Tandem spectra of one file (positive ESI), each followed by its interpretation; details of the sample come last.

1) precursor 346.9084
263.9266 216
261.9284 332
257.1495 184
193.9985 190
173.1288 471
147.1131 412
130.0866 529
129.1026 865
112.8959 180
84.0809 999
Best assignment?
Small ions: 130.0866 C6H12NO2+, 129.1026 C6H13N2O+, 84.0809 C5H10N+. Eluted at 14 s.

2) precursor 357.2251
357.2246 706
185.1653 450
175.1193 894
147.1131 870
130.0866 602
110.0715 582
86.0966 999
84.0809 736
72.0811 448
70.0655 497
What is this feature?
Small ions: 147.1131 C6H15N2O2+, 130.0866 C6H12NO2+, 110.0715 C5H8N3+, 86.0966 C5H12N+, 84.0809 C5H10N+, 72.0811 C4H10N+, 70.0655 C4H8N+. Formula candidates: C15H29N6O4+ (score 0.30, explains 91%). Eluted at 19 s.

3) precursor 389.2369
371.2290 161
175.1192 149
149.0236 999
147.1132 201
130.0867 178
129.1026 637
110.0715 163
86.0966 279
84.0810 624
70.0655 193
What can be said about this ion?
Small ions: 147.1132 C6H15N2O2+, 130.0867 C6H12NO2+, 129.1026 C6H13N2O+, 110.0715 C5H8N3+, 86.0966 C5H12N+, 84.0810 C5H10N+, 70.0655 C4H8N+. Eluted at 19 s.

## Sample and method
Organism: Homo sapiens
MS platform: Q Exactive
Preparation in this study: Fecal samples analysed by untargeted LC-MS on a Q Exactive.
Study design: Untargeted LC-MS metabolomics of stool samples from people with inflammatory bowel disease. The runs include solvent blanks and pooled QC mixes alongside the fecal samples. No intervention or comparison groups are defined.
Clinical group: inflammatory bowel disease
Material: feces
Data set: IBD Stool Samples Metabolomics
Keywords: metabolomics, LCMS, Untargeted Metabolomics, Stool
